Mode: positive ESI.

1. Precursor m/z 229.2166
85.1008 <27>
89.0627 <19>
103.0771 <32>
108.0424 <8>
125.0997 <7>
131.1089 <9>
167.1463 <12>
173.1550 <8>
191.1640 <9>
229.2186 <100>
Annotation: Likely formula C14H28O2 ([M+H]+, ion C14H29O2+). It comes off at 9.9 min.

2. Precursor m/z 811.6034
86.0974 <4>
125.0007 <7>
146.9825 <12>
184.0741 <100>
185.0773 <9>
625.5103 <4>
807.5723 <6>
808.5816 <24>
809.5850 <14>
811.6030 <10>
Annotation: [M+H]+ of PC 38:4, C46H84NO8P. The selected precursor is its M+1 isotope peak. It comes off at 10.3 min.

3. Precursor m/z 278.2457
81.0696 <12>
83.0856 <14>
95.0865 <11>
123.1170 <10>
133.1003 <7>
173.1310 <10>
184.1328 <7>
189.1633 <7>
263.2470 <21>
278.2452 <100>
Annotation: Tentative composition C16H33NNaO+. Another ion of the same compound would help confirm this. It comes off at 10.1 min.

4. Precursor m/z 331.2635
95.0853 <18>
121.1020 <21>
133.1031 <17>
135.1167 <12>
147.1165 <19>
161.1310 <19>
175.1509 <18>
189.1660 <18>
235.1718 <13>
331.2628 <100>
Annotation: Fragments with one fitting formula: 121.1020 C9H13+, 95.0853 C7H11+. No confident formula. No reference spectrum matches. It comes off at 10.5 min.

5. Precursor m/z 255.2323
83.0861 <69> <C6H11+>
88.0764 <34>
97.1019 <59> <C7H13+>
107.0864 <66> <C8H11+>
111.1174 <35> <C8H15+>
121.1011 <35> <C9H13+>
149.1332 <65>
153.1300 <47>
219.2103 <100>
237.2223 <76> <C16H29O+>
Annotation: Ion formula C16H31O2+; adduct and structure open. It comes off at 10.1 min.

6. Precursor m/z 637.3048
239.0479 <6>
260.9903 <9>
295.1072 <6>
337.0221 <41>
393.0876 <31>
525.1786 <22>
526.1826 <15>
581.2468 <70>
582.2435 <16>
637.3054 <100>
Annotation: Tentative composition C33H51O8P2+. It comes off at 10.7 min.

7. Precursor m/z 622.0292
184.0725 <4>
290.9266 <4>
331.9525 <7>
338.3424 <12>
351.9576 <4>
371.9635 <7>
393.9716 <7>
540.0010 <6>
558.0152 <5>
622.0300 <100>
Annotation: Losses from the precursor: CH2O2 + H2O to 558.0152. No confident formula. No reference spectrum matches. It comes off at 10.2 min.

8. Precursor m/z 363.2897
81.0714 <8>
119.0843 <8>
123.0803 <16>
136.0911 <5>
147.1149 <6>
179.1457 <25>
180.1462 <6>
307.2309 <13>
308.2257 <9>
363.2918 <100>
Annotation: Tentative composition C23H39O3+. It comes off at 10.6 min.

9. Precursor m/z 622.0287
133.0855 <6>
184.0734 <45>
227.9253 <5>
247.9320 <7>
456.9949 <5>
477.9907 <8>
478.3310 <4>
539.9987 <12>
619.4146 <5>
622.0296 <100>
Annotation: No confident formula. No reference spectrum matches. It comes off at 9.7 min.

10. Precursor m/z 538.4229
104.1082 <72> <C5H14NO+>
125.0008 <12> <C2H6O4P+>
184.0757 <27>
256.2638 <14> <C16H34NO+>
257.2697 <5>
282.2755 <6>
337.2058 <5>
397.7505 <4>
536.4088 <10>
538.4241 <100> <C28H61NO6P+ (precursor)>
Annotation: Tentatively the lipid LPC O-20:0 (C28H60NO6P, [M+H]+). A better scan would help confirm this. It comes off at 10.3 min.

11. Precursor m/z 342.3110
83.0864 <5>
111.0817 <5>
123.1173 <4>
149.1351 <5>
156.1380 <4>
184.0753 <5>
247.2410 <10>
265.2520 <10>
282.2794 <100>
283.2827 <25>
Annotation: Fragments with one fitting formula: 83.0864 C6H11+. Ranked ion formulas (unconfirmed): C19H40N3O2+ (score 0.16, explains 47%). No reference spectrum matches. It comes off at 10.4 min.

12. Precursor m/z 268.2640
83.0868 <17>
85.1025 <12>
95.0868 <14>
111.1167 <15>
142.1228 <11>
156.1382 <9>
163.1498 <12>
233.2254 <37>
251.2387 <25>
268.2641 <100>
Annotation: Tentative composition C17H34NO+. It comes off at 9.8 min.

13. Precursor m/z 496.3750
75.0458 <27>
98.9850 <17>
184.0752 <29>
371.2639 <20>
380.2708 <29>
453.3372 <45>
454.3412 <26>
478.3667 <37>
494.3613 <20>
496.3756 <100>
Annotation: Tentative composition C25H55NO6P+. A better scan would help confirm this. It comes off at 10.1 min.

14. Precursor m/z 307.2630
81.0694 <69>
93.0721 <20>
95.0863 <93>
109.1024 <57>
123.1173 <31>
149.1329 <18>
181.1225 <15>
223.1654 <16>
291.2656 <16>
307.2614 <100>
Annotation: Fragments with one fitting formula: 149.1329 C11H17+, 123.1173 C9H15+, 109.1024 C8H13+, 95.0863 C7H11+. No confident formula. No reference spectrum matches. It comes off at 10.7 min.

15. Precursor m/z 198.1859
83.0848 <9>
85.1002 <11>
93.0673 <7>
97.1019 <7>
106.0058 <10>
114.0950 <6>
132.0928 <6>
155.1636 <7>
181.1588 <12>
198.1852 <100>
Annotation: Tentative composition C12H24NO+. It comes off at 10.3 min.

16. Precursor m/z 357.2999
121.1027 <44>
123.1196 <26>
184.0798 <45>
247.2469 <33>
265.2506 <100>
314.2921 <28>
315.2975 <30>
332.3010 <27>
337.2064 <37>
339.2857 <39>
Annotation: Ion formula C21H41O4+; adduct and structure open. Some main peaks are unassigned, so the spectrum may be mixed. It comes off at 10.5 min.

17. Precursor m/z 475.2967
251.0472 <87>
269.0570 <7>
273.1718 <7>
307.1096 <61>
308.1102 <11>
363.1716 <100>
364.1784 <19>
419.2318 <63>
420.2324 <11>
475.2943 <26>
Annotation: Tentative composition C28H44O4P+. A better scan would help confirm this. It comes off at 10.2 min.

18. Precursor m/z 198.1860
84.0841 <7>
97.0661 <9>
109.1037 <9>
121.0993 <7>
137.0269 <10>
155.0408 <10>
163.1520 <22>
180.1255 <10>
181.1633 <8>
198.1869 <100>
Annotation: Tentative composition C12H24NO+. May be an in-source fragment. It comes off at 9.8 min.

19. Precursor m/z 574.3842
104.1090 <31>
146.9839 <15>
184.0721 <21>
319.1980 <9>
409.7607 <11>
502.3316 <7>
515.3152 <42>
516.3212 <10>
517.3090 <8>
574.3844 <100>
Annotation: Tentatively the lipid LPC 20:0 (C28H58NO7P, [M+Na]+). It comes off at 10.0 min.

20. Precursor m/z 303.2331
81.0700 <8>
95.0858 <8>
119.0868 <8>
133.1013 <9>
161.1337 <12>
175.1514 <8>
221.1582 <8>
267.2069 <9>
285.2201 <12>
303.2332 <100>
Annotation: Ion formula C20H31O2+; adduct and structure open. It comes off at 9.8 min.

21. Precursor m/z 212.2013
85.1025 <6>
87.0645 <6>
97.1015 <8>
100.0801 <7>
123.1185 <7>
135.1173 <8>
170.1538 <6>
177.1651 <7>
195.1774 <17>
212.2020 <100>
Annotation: Tentative composition C13H26NO+. It comes off at 10.3 min.

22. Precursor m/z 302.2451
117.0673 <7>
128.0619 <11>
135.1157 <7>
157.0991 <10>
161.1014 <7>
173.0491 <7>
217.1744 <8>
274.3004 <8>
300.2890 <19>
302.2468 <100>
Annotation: Ion formula C18H33NNaO+; adduct and structure open. Another ion of the same compound would help confirm this. It comes off at 9.9 min.

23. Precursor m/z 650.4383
89.0604 <4>
125.0022 <7>
184.0742 <100> <C5H15NO4P+>
185.0732 <4>
650.4357 <44> <C33H65NO9P+ (precursor)>
Annotation: Tentatively the lipid PC 25:1;O (C33H64NO9P, [M+H]+). It comes off at 9.7 min.

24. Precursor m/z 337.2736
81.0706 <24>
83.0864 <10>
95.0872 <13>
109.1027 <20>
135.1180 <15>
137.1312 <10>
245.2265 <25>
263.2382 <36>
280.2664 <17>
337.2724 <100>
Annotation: Fragments with one fitting formula: 135.1180 C10H15+, 83.0864 C6H11+, 81.0706 C6H9+. No confident formula. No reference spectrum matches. It comes off at 9.8 min.

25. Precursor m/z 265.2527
81.0707 <10> <C6H9+>
83.0871 <13>
95.0863 <10> <C7H11+>
97.1028 <14>
109.1011 <9> <C8H13+>
121.1025 <12> <C9H13+>
123.1176 <7> <C9H15+>
135.1181 <12> <C10H15+>
247.2420 <23>
265.2543 <100> <C18H33O+ (precursor)>
Annotation: Ion formula C18H33O+; adduct and structure open. It comes off at 10.3 min.

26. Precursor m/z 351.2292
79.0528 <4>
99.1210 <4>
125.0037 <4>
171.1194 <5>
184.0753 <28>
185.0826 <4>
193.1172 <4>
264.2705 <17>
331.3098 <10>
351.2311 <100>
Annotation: No confident formula. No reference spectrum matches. It comes off at 10.2 min.

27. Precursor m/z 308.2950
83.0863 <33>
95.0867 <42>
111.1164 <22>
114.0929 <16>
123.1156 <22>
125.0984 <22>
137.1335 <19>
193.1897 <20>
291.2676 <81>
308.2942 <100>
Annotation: Fragments with one fitting formula: 137.1335 C10H17+, 95.0867 C7H11+, 83.0863 C6H11+. No confident formula. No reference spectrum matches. It comes off at 10.6 min.

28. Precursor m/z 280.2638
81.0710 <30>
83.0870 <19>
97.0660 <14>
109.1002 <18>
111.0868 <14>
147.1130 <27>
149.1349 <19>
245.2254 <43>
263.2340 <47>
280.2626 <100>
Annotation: Fragments with one fitting formula: 97.0660 C6H9O+, 81.0710 C6H9+. No confident formula. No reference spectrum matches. It comes off at 10.0 min.

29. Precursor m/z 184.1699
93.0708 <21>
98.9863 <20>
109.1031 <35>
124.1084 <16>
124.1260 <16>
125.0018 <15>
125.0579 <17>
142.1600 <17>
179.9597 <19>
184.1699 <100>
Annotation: Tentative composition C11H22NO+. Some main peaks are unassigned, so the spectrum may be mixed. It comes off at 9.8 min.

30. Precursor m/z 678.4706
125.0000 <9> <C2H6O4P+>
143.1092 <4>
184.0742 <100> <C5H15NO4P+>
185.0782 <7>
371.2661 <3>
678.4702 <46> <C35H69NO9P+ (precursor)>
Annotation: Likely formula C35H68NO9P ([M+H]+, ion C35H69NO9P+). Likely class: Glycerophospholipids. A better scan would help confirm this. It comes off at 10.5 min.

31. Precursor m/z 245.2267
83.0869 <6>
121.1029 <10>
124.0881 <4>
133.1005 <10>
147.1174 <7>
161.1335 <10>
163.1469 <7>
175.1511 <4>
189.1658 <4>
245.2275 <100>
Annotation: Tentative composition C18H29+. May be an in-source fragment. It comes off at 9.8 min.

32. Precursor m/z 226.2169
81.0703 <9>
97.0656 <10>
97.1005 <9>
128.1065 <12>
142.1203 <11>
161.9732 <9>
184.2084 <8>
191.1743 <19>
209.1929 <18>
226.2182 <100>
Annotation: Tentative composition C14H28NO+. It comes off at 10.3 min.

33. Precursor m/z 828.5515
86.0970 <6> <C5H12N+>
124.9999 <3>
146.9825 <19> <C2H5NaO4P+>
184.0738 <100>
339.3026 <3>
645.4861 <13>
646.4833 <6>
769.4869 <3>
770.4904 <4>
828.5511 <41> <C46H80NNaO8P+ (precursor)>
Annotation: Tentative composition C46H80NNaO8P+. Likely class: Glycerophospholipids. It comes off at 10.5 min.

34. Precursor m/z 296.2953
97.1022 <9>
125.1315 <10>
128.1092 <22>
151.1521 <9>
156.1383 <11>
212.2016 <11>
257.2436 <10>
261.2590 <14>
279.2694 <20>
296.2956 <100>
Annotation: Ion formula C19H38NO+; adduct and structure open. It comes off at 10.7 min.

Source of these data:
Source: Mus musculus
Instrument: maXis 4G
Preparation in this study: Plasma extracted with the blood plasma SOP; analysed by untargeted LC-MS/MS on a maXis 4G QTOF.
Sample: group: specific-pathogen-free mouse
Dataset: Nobel twin study blood plasma
